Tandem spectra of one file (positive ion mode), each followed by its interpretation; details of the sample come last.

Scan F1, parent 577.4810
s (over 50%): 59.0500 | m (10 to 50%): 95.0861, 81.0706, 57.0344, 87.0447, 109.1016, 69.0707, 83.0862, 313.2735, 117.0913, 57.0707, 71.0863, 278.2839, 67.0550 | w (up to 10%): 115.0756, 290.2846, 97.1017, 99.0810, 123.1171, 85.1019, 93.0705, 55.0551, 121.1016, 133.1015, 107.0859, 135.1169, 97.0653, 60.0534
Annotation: Small ions: 123.1171 C9H15+, 117.0913 C6H13O2+, 115.0756 C6H11O2+, 109.1016 C8H13+, 99.0810 C6H11O+, 97.1017 C7H13+, 95.0861 C7H11+, 93.0705 C7H9+, 87.0447 C4H7O2+, 85.1019 C6H13+, 83.0862 C6H11+, 81.0706 C6H9+, 71.0863 C5H11+, 69.0707 C5H9+, 67.0550 C5H7+, 59.0500 C3H7O+. No formula scored well. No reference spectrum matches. Elutes at 57.8 min.

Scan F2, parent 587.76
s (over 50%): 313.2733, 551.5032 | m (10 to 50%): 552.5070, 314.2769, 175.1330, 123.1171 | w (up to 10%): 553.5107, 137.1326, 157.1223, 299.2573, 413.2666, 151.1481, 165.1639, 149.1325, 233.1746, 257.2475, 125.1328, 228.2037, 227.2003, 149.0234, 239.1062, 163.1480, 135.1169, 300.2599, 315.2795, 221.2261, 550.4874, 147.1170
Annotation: Small ions: 137.1326 C10H17+, 123.1171 C9H15+. No formula scored well. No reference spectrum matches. Elutes at 57.8 min.

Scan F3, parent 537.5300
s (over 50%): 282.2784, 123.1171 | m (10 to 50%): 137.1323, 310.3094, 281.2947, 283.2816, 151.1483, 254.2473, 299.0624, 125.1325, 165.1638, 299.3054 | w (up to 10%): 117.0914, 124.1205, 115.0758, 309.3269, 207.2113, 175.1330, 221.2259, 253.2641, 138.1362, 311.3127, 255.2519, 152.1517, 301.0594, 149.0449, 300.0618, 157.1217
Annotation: Small ions: 151.1483 C11H19+, 125.1325 C9H17+, 123.1171 C9H15+, 117.0914 C6H13O2+. No formula scored well. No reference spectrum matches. Elutes at 57.8 min.

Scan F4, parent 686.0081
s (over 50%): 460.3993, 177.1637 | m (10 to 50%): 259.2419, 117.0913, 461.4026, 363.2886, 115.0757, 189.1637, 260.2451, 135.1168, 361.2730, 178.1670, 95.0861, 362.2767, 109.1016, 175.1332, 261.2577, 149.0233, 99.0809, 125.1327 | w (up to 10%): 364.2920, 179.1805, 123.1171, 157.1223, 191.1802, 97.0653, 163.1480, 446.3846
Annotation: Small ions: 125.1327 C9H17+, 123.1171 C9H15+, 117.0913 C6H13O2+, 115.0757 C6H11O2+, 109.1016 C8H13+, 99.0809 C6H11O+, 97.0653 C6H9O+, 95.0861 C7H11+. No formula scored well. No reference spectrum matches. Elutes at 57.8 min.

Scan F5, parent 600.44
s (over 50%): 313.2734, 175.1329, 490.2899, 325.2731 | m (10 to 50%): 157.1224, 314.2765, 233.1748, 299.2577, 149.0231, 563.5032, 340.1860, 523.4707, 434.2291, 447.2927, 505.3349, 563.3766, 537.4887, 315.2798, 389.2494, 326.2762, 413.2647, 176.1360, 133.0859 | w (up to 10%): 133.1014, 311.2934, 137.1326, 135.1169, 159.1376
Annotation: Small ions: 137.1326 C10H17+, 135.1169 C10H15+. No formula scored well. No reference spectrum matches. Elutes at 57.8 min.

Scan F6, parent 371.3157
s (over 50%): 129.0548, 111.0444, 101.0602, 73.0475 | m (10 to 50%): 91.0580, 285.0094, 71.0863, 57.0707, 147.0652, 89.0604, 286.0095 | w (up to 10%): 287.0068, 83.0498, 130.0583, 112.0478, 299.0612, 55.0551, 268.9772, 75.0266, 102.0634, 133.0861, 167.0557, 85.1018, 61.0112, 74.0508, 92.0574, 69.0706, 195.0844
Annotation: Small ions: 129.0548 C6H9O3+, 111.0444 C6H7O2+, 101.0602 C5H9O2+, 89.0604 C4H9O2+, 83.0498 C5H7O+, 71.0863 C5H11+, 57.0707 C4H9+. No formula scored well. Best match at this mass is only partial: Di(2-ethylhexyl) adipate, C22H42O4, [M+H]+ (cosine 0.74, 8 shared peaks). Elutes at 57.8 min.

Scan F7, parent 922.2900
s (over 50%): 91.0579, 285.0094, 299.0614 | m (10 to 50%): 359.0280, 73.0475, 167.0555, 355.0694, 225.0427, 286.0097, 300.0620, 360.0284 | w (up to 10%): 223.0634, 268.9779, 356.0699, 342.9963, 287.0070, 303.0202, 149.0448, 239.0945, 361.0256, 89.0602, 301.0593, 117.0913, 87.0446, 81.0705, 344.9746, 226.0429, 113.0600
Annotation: Likely siloxane background ion. Elutes at 57.8 min.

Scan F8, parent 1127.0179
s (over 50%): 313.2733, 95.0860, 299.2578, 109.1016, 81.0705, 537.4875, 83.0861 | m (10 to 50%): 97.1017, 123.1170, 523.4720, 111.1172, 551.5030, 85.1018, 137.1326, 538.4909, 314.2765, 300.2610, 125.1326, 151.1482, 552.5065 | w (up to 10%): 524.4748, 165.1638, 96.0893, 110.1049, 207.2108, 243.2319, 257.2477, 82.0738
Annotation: Small ions: 137.1326 C10H17+, 125.1326 C9H17+, 123.1170 C9H15+, 111.1172 C8H15+, 109.1016 C8H13+, 97.1017 C7H13+, 95.0860 C7H11+, 85.1018 C6H13+, 83.0861 C6H11+, 81.0705 C6H9+. No formula scored well. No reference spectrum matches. Elutes at 57.8 min.

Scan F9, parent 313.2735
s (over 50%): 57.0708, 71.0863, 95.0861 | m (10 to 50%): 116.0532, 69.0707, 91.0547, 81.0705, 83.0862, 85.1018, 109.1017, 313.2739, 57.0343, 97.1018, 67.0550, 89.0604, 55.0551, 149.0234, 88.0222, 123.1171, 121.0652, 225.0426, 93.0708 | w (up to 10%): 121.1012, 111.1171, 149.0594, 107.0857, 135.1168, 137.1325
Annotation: Small ions: 137.1325 C10H17+, 123.1171 C9H15+, 111.1171 C8H15+, 109.1017 C8H13+, 107.0857 C8H11+, 97.1018 C7H13+, 95.0861 C7H11+, 93.0708 C7H9+, 91.0547 C7H7+, 89.0604 C4H9O2+, 85.1018 C6H13+, 83.0862 C6H11+, 81.0705 C6H9+, 71.0863 C5H11+, 69.0707 C5H9+, 67.0550 C5H7+, 57.0343 C3H5O+. No formula scored well. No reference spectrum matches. Elutes at 57.8 min.

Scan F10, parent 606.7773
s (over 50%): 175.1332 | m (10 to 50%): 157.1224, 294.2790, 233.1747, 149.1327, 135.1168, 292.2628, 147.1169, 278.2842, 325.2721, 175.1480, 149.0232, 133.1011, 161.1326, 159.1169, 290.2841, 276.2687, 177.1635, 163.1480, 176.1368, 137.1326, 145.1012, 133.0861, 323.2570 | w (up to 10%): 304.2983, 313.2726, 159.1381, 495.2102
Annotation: Small ions: 161.1326 C12H17+, 149.1327 C11H17+, 147.1169 C11H15+, 137.1326 C10H17+. No formula scored well. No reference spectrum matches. Elutes at 57.9 min.

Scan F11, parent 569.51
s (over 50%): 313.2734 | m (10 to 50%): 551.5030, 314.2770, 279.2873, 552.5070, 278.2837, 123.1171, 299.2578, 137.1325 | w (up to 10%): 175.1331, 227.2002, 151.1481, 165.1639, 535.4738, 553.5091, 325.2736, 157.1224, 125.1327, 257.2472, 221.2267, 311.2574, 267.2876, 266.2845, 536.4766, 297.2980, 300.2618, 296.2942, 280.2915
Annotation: Small ions: 165.1639 C12H21+, 137.1325 C10H17+, 123.1171 C9H15+. No formula scored well. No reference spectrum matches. Elutes at 57.9 min.

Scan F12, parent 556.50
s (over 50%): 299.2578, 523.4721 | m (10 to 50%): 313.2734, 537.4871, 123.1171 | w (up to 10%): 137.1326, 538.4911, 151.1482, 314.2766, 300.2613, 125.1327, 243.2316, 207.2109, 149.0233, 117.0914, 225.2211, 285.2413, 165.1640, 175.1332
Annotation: Ion formula probably C34H67O5+. What was isolated is the M+1 isotope of that ion. Elutes at 57.9 min.

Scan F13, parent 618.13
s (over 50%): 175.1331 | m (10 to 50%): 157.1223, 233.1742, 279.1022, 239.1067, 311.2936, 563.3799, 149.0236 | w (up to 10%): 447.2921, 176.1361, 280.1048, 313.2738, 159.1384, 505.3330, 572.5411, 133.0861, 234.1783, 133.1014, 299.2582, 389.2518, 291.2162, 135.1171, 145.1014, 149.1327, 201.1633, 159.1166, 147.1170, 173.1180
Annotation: Small ions: 173.1180 C9H17O3+, 159.1384 C9H19O2+, 149.1327 C11H17+, 147.1170 C11H15+, 145.1014 C11H13+, 135.1171 C10H15+. No formula scored well. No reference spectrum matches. Elutes at 57.9 min.

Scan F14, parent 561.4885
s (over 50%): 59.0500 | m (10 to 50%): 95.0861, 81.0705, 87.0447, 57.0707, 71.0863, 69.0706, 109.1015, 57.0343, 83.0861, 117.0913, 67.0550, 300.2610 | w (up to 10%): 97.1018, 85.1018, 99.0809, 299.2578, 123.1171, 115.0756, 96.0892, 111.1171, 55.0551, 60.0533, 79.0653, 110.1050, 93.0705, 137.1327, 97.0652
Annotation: Small ions: 123.1171 C9H15+, 117.0913 C6H13O2+, 115.0756 C6H11O2+, 111.1171 C8H15+, 109.1015 C8H13+, 99.0809 C6H11O+, 97.1018 C7H13+, 95.0861 C7H11+, 87.0447 C4H7O2+, 85.1018 C6H13+, 83.0861 C6H11+, 81.0705 C6H9+, 71.0863 C5H11+, 69.0706 C5H9+, 67.0550 C5H7+, 59.0500 C3H7O+, 57.0343 C3H5O+. No formula scored well. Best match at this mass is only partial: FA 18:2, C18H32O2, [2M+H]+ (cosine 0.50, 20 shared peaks). Elutes at 57.9 min.

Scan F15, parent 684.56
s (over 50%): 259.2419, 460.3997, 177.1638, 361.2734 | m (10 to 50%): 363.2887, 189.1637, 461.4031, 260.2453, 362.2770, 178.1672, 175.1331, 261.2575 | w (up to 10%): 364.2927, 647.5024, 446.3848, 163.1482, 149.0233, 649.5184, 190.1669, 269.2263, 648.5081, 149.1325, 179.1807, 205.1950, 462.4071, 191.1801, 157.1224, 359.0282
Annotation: Small ions: 163.1482 C12H19+, 149.1325 C11H17+. No formula scored well. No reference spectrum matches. Elutes at 57.9 min.

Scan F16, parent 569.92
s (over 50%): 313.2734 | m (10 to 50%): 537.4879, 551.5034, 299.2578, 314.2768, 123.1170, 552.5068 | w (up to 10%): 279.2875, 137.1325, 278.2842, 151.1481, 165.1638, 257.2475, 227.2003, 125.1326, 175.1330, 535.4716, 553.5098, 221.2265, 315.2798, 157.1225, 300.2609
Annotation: Small ions: 137.1325 C10H17+, 123.1170 C9H15+. No formula scored well. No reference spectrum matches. Elutes at 57.9 min.

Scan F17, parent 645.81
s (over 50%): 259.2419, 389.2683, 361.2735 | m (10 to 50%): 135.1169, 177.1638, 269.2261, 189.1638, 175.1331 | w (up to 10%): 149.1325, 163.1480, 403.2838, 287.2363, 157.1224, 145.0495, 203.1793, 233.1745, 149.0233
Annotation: Small ions: 149.1325 C11H17+, 135.1169 C10H15+. No formula scored well. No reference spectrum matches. Elutes at 57.9 min.

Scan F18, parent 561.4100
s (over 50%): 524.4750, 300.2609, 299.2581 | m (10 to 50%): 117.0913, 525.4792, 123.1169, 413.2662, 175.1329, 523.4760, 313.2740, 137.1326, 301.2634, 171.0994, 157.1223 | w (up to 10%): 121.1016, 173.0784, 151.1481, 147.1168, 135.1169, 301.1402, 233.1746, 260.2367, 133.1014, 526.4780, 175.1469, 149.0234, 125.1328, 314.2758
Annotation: Small ions: 137.1326 C10H17+, 135.1169 C10H15+, 123.1169 C9H15+, 121.1016 C9H13+, 117.0913 C6H13O2+. No formula scored well. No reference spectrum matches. Elutes at 57.9 min.

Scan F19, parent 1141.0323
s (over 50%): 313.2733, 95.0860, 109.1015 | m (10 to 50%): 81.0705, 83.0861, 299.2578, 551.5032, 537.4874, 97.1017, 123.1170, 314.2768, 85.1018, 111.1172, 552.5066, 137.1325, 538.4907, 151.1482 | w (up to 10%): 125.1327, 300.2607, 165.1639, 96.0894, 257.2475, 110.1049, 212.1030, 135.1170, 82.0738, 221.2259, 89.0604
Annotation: Small ions: 165.1639 C12H21+, 137.1325 C10H17+, 125.1327 C9H17+, 123.1170 C9H15+, 111.1172 C8H15+, 109.1015 C8H13+, 97.1017 C7H13+, 95.0860 C7H11+, 85.1018 C6H13+, 83.0861 C6H11+, 81.0705 C6H9+. No formula scored well. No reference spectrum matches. Elutes at 57.9 min.

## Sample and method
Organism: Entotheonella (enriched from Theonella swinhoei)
MS platform: Q Exactive
Preparation in this study: Whole sponge extracts and extracts of Entotheonella-enriched cell fractions from differential centrifugation; UPLC-MS/MS or nanoLC-MS/MS on a Q Exactive.
Project: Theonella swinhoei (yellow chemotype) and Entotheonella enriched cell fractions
